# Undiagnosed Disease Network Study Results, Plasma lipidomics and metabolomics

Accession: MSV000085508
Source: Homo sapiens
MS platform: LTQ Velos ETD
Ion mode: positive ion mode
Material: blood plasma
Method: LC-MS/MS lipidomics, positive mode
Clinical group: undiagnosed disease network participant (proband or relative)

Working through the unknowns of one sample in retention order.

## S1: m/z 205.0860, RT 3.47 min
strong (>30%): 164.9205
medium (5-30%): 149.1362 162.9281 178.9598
Tentative composition C12H13O3+. A better scan would help confirm this.

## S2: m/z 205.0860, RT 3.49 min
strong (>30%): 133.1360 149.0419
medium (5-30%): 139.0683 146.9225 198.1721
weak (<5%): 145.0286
Tentative composition C12H13O3+. A better scan would help confirm this. Some main peaks are unassigned, so the spectrum may be mixed.

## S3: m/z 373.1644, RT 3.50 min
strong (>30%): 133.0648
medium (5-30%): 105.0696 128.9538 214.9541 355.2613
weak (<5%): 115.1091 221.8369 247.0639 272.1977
Low-mass fragments fit 105.0696 C8H9+. Ranked ion formulas (unconfirmed): C21H25O6+ 0.49.
